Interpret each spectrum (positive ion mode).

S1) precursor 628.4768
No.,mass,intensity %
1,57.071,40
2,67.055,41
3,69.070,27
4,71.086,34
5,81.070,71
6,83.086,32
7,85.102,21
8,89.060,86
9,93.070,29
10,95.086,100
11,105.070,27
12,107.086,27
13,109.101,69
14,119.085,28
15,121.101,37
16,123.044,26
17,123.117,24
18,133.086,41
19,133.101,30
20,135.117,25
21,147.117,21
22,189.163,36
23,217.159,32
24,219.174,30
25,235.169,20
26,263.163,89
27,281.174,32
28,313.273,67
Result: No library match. Formula: undetermined. Small ions: 147.117 C11H15+, 135.117 C10H15+, 133.101 C10H13+, 133.086 C6H13O3+, 123.117 C9H15+, 123.044 C7H7O2+, 121.101 C9H13+, 119.085 C9H11+, 109.101 C8H13+, 107.086 C8H11+, 105.070 C8H9+, 95.086 C7H11+, 93.070 C7H9+, 89.060 C4H9O2+, 85.102 C6H13+, 83.086 C6H11+, 81.070 C6H9+, 71.086 C5H11+, 69.070 C5H9+. Elutes at 62.4 min.

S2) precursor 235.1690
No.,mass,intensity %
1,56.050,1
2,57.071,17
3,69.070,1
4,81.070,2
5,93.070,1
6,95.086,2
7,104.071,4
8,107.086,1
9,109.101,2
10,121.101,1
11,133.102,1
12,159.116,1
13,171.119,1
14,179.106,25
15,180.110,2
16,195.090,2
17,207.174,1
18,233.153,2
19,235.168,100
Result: [M+H]+ of C15H22O2; a weak lead is 3,5-Ditert-butyl-4-hydroxybenzaldehyde, CC(C)(C)c1cc(C=O)cc(C(C)(C)C)c1O or something close to it. Estimated probability 0.53. Elutes at 62.4 min.
Chance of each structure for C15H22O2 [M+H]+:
- 0.40 3,5-Ditert-butyl-4-hydroxybenzaldehyde, CC(C)(C)c1cc(C=O)cc(C(C)(C)C)c1O
- 0.06 3,5-Di-tert-butylsalicylaldehyde, CC(C)(C)c1cc(C=O)c(O)c(C(C)(C)C)c1
- 0.54 other
Peak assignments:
- m/z 57.071 C4H9+ loss of C11H14O2
- m/z 69.070 C5H9+ loss of C10H14O2
- m/z 81.070 C6H9+ loss of C9H14O2
- m/z 93.070 C7H9+ loss of C8H14O2
- m/z 95.086 C7H11+ loss of C8H12O2
- m/z 107.086 C8H11+ loss of C7H12O2
- m/z 109.101 C8H13+ loss of C7H10O2
- m/z 121.101 C9H13+ loss of C6H10O2
- m/z 133.102 C10H13+ loss of C5H10O2
- m/z 159.116 C12H15+ loss of C3H8O2
- m/z 179.106 C11H15O2+ loss of C4H8
- m/z 207.174 C14H23O+ loss of CO
- m/z 235.168 C15H23O2+ (precursor)

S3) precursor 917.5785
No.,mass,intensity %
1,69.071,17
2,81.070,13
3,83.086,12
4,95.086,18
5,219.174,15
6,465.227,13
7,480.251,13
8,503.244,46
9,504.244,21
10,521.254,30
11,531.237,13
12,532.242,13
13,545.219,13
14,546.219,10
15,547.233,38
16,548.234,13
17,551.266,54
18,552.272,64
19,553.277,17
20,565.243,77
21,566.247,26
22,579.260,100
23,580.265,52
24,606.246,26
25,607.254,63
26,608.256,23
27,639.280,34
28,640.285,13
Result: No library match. Formula: undetermined. Small ions: 95.086 C7H11+, 83.086 C6H11+, 81.070 C6H9+. Elutes at 62.4 min.

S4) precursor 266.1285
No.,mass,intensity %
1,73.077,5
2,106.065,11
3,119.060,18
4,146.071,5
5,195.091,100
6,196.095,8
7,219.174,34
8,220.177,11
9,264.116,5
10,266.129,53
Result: Ion formula probably C16H16N3O+. Estimated probability 0.59. Elutes at 62.4 min.
Chance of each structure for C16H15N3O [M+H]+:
- 0.37 2-anilino-1-phenyl-4,5-dihydropyrimidin-6-one, O=C1CCN=C(Nc2ccccc2)N1c1ccccc1
- 0.63 other
Peak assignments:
- m/z 73.077 C3H9N2+ loss of C13H7NO
- m/z 106.065 C7H8N+ loss of C9H8N2O
- m/z 119.060 C7H7N2+ loss of C9H9NO
- m/z 146.071 C8H8N3+ loss of C8H8O
- m/z 195.091 C13H11N2+ loss of C3H5NO
- m/z 266.129 C16H16N3O+ (precursor)

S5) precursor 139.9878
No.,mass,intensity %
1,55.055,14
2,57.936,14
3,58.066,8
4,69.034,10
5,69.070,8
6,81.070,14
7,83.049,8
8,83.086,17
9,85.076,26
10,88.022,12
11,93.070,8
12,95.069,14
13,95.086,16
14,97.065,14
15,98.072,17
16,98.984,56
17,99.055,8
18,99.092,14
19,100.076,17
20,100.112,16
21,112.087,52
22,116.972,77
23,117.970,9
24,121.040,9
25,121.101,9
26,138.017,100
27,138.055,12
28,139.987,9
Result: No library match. Formula: undetermined. Elutes at 62.4 min.

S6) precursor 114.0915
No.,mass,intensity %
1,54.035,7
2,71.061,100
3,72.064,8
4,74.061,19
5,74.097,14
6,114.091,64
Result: Likely formula C6H11NO ([M+H]+, ion C6H12NO+). Much of the strong signal is not assigned to this ion. Elutes at 62.4 min.

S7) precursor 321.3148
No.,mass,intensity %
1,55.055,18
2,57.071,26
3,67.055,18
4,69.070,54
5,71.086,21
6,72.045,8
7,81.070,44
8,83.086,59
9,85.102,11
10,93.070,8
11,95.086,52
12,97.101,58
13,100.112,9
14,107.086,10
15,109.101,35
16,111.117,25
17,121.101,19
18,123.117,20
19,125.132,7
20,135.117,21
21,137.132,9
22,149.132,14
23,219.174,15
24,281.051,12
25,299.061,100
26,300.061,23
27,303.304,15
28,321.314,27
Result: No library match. Formula: undetermined. Mass differences fit H2O to 303.304. Small ions: 149.132 C11H17+, 137.132 C10H17+, 135.117 C10H15+, 125.132 C9H17+, 123.117 C9H15+, 121.101 C9H13+, 111.117 C8H15+, 109.101 C8H13+, 107.086 C8H11+, 100.112 C6H14N+, 97.101 C7H13+, 95.086 C7H11+, 93.070 C7H9+, 85.102 C6H13+, 83.086 C6H11+, 81.070 C6H9+, 72.045 C3H6NO+, 71.086 C5H11+, 69.070 C5H9+, 67.055 C5H7+. Elutes at 62.4 min.

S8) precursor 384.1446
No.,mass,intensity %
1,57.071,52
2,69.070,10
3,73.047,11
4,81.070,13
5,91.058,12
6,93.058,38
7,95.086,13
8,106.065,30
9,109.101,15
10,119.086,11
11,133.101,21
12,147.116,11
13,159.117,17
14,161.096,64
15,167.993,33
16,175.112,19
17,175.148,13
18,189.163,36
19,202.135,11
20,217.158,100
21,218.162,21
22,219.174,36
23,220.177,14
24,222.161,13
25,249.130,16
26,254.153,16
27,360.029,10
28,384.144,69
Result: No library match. Formula: undetermined. Small ions: 161.096 C11H13O+, 159.117 C12H15+, 133.101 C10H13+, 119.086 C9H11+, 109.101 C8H13+, 106.065 C7H8N+, 95.086 C7H11+, 81.070 C6H9+, 69.070 C5H9+. Elutes at 62.4 min.

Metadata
Source: Nelumbo nucifera
MS platform: Q Exactive
Study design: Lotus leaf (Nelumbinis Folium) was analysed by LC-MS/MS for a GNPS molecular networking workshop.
Material: leaf
Method: Q Exactive
Data set: Workshop molecular network
